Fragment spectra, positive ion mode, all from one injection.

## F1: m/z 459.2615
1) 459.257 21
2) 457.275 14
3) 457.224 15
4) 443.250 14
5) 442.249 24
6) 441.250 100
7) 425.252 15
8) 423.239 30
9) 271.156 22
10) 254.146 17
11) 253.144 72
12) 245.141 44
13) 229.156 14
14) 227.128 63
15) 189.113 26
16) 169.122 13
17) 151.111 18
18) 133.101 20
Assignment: Ranked ion formulas (unconfirmed): C24H35N4O5+ (score 0.12, explains 79%). Neutral losses: H2O to 441.250, 2 H2O to 423.239. Small ions: 133.101 C10H13+. Elutes at 4.9 min.

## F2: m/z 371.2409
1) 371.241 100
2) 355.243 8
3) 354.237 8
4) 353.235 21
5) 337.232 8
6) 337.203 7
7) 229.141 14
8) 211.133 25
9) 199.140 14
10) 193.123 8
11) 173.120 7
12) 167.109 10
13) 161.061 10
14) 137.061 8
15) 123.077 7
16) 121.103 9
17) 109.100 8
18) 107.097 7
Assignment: Best ion formula, uncertain: C20H35O6+. A better scan would help confirm this. Elutes at 4.6 min.

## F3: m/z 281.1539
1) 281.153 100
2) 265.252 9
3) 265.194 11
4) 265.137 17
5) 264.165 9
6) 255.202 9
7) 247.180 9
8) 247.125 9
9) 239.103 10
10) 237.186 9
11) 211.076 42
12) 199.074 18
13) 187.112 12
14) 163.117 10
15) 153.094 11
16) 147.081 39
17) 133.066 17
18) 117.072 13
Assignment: Best ion formula, uncertain: C19H21O2+. Elutes at 4.7 min.

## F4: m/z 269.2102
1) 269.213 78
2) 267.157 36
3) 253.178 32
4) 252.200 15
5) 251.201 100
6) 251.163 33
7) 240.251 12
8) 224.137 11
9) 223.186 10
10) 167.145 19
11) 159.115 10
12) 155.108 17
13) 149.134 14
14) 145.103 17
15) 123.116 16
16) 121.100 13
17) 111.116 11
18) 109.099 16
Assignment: Best ion formula, uncertain: C16H29O3+. Elutes at 4.8 min.

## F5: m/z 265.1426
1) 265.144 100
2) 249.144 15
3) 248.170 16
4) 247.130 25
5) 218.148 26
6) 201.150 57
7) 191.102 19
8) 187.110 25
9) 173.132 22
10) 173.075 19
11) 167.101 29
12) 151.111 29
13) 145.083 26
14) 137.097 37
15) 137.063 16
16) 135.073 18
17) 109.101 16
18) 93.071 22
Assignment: C15H21O4+; most likely C15H20O4 as [M+H]+. No structure assigned. Elutes at 4.9 min.

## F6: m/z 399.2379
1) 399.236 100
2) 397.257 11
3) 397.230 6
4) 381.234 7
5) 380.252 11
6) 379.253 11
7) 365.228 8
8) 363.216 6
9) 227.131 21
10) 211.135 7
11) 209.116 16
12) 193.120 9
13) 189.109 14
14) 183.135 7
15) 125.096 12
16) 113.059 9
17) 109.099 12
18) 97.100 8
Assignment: Best ion formula, uncertain: C21H35O7+. A better scan would help confirm this. Elutes at 4.9 min.

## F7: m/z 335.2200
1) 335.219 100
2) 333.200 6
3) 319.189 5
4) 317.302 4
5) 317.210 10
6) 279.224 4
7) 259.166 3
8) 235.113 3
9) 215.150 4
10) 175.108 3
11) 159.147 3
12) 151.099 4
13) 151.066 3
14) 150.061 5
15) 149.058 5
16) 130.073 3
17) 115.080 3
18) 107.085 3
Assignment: Best ion formula, uncertain: C20H31O4+. A better scan would help confirm this. Elutes at 4.8 min.

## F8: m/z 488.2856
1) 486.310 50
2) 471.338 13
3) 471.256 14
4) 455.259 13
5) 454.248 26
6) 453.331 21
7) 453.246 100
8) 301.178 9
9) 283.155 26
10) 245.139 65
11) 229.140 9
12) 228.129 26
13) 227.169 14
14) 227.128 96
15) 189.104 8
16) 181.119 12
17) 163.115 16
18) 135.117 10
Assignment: Neutral losses: H2O + NH3 to 453.246. Small ions: 135.117 C10H15+. Elutes at 5.0 min.

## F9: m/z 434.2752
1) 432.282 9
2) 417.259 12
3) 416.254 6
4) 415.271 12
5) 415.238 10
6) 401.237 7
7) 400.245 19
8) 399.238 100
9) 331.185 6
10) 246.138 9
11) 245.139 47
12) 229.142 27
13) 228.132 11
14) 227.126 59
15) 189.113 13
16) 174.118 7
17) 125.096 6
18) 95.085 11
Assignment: Best ion formula, uncertain: C21H40NO8+. Elutes at 4.9 min.
Peak formulas, by exact mass: 95.085 C7H11+; 125.096 C8H13O+; 189.113 C9H17O4+; 227.126 C12H19O4+; 229.142 C12H21O4+; 245.139 C12H21O5+ (loss of C9H19NO3); 399.238 C21H35O7+ (loss of H2O + NH3); 400.245 C21H36O7+•

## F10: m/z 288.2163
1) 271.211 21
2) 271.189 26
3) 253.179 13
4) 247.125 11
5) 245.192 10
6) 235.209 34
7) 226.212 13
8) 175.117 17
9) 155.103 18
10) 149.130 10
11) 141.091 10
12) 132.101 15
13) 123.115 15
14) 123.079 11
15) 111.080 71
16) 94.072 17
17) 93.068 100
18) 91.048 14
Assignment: Composition C15H30NO4+; not identified further. Elutes at 4.7 min.

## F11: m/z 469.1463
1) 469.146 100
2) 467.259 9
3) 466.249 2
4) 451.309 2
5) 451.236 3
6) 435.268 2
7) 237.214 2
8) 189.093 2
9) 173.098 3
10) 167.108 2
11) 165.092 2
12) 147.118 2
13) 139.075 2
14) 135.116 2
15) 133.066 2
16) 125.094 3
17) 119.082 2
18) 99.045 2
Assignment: Small ions: 147.118 C11H15+, 135.116 C10H15+, 99.045 C5H7O2+. Elutes at 4.8 min.

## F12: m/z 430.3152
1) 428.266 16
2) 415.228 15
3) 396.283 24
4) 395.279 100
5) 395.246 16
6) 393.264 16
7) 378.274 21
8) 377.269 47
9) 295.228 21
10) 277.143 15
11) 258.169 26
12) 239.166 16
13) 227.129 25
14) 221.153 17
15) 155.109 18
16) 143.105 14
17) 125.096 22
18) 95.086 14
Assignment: Best ion formula, uncertain: C23H44NO6+. (p = 0.60). Elutes at 4.7 min.
Peak formulas, by exact mass: 95.086 C7H11+; 125.096 C8H13O+; 221.153 C14H21O2+; 227.129 C12H19O4+; 258.169 C13H24NO4+ (loss of C10H20O2); 295.228 C18H31O3+ (loss of C5H13NO3); 377.269 C23H37O4+ (loss of 2 H2O + NH3); 395.279 C23H39O5+ (loss of H2O + NH3)

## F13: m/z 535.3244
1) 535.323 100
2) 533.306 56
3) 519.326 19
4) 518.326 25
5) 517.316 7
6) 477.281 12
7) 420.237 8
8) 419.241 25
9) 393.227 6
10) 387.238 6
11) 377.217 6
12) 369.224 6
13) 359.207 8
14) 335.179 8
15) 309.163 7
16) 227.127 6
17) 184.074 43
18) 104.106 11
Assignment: Neutral losses: H2O to 517.316. Small ions: 104.106 C5H14NO+. Commonly read as 104.106 (choline), though other structures fit. Elutes at 4.9 min.

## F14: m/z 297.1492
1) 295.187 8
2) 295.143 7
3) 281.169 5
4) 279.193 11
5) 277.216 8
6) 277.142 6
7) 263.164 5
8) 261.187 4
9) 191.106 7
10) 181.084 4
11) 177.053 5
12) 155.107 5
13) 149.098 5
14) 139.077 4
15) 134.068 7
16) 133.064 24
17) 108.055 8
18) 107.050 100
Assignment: C19H21O3+; most likely C19H20O3 as [M+H]+. No structure assigned. (p = 0.76). Elutes at 4.6 min.
Peak formulas, by exact mass: 107.050 C7H7O+ (loss of C12H14O2); 133.064 C9H9O+ (loss of C10H12O2); 155.107 C9H15O2+ (loss of C10H6O); 177.053 C10H9O3+ (loss of C9H12); 181.084 C10H13O3+ (loss of C9H8); 191.106 C12H15O2+ (loss of C7H6O)
Structure candidates for C19H20O3 [M+H]+, most likely first: Platyphyllenone, O=C(C=CCCc1ccc(O)cc1)CCc1ccc(O)cc1 (18%); something else (82%)

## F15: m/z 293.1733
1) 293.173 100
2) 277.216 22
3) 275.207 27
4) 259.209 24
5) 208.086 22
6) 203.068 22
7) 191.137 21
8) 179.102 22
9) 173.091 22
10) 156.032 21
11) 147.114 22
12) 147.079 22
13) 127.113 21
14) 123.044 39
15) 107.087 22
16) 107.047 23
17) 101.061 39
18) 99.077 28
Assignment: Best ion formula, uncertain: C17H25O4+. The call may need more than this one scan. Elutes at 4.7 min.

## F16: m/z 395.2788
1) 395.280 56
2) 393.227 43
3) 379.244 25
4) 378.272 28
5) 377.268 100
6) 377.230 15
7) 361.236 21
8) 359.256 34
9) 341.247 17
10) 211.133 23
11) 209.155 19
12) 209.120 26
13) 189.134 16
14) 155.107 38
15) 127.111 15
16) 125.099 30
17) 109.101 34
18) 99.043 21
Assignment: Best ion formula, uncertain: C23H39O5+. (p = 0.87). Elutes at 4.7 min.
Peak formulas, by exact mass: 99.043 C5H7O2+; 109.101 C8H13+; 127.111 C8H15O+; 155.107 C9H15O2+; 209.155 C13H21O2+ (loss of C10H18O3); 211.133 C12H19O3+ (loss of C11H20O2); 341.247 C23H33O2+ (loss of 3 H2O); 359.256 C23H35O3+ (loss of 2 H2O); 361.236 C22H33O4+ (loss of CH6O); 377.268 C23H37O4+ (loss of H2O); 395.280 precursor

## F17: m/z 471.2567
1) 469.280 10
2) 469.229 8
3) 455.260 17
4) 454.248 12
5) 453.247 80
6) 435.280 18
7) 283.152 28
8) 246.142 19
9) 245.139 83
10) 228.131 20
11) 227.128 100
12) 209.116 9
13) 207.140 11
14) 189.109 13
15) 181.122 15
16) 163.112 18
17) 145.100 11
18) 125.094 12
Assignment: Best ion formula, uncertain: C24H39O9+. (p = 0.61). Elutes at 4.9 min.
Peak formulas, by exact mass: 163.112 C11H15O+; 181.122 C11H17O2+; 209.116 C12H17O3+; 227.128 C12H19O4+; 245.139 C12H21O5+; 283.152 C15H23O5+ (loss of C9H16O4); 453.247 C24H37O8+ (loss of H2O)

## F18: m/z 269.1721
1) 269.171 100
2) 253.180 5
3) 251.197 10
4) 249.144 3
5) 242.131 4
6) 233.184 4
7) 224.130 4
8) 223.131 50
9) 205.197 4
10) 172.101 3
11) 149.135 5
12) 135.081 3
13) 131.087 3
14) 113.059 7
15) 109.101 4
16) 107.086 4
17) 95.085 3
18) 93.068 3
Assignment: Best ion formula, uncertain: C13H26NaO4+. (p = 0.54). Elutes at 4.9 min.
Peak formulas, by exact mass: 95.085 C7H11+ (loss of C6H15NaO4); 107.086 C8H11+ (loss of C5H15NaO4); 109.101 C8H13+ (loss of C5H13NaO4); 113.059 C6H9O2+ (loss of C7H17NaO2); 135.081 C9H11O+ (loss of C4H15NaO3); 223.131 C11H20NaO3+ (loss of C2H6O); 269.171 precursor

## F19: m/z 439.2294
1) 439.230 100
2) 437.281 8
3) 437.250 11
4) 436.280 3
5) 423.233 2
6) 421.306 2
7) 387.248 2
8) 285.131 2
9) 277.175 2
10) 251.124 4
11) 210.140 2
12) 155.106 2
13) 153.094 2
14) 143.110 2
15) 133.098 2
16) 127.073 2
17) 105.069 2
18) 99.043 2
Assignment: Best ion formula, uncertain: C21H36NaO8+. Another ion of the same compound would help confirm this. Elutes at 4.9 min.

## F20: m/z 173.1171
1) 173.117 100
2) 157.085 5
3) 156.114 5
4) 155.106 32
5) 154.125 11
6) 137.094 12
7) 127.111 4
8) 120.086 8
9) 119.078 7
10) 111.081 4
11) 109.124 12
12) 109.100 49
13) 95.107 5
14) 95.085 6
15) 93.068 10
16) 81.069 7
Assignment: C9H17O3+; most likely C9H16O3 as [M+H]+. No structure assigned. (p = 0.90). Elutes at 4.9 min.
Peak formulas, by exact mass: 81.069 C6H9+ (loss of C3H8O3); 95.085 C7H11+ (loss of C2H6O3); 109.100 C8H13+ (loss of CH2O2 + H2O); 111.081 C7H11O+ (loss of C2H6O2); 127.111 C8H15O+ (loss of CH2O2); 155.106 C9H15O2+ (loss of H2O); 157.085 C8H13O3+ (loss of CH4); 173.117 precursor

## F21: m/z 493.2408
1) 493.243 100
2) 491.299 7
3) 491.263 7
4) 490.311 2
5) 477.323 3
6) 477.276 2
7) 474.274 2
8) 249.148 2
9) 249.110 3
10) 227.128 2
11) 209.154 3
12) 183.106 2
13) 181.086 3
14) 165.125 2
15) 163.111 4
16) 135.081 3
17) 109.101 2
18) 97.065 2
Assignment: Small ions: 135.081 C9H11O+, 109.101 C8H13+. Elutes at 5.0 min.

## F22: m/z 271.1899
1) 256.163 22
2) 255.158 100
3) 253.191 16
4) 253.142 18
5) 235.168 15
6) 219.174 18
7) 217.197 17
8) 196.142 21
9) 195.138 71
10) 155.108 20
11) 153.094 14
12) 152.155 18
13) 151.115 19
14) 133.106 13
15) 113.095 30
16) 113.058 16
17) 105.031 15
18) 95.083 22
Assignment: Best ion formula, uncertain: C15H27O4+. Elutes at 4.6 min.

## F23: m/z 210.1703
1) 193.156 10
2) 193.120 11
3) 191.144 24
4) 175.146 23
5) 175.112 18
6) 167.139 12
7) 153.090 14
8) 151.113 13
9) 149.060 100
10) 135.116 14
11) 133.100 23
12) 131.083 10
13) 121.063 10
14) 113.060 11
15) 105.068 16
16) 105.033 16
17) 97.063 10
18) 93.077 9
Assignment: Unassigned. Elutes at 4.8 min.

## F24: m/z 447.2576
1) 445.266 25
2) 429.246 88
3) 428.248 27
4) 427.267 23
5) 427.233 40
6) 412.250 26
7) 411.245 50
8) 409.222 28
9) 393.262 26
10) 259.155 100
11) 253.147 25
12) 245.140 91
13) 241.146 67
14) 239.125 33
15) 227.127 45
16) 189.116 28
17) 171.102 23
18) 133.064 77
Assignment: Best ion formula, uncertain: C22H39O9+. A better scan would help confirm this. Elutes at 4.7 min.

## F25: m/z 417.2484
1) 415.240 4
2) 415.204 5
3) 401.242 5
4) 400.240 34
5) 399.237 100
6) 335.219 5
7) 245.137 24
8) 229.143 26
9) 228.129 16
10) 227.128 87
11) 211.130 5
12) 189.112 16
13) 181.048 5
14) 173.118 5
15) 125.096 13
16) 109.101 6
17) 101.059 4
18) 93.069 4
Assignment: Neutral losses: H2O to 399.237. Small ions: 109.101 C8H13+. Elutes at 4.9 min.

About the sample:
Study organism: Homo sapiens
Acquired on: maXis
Preparation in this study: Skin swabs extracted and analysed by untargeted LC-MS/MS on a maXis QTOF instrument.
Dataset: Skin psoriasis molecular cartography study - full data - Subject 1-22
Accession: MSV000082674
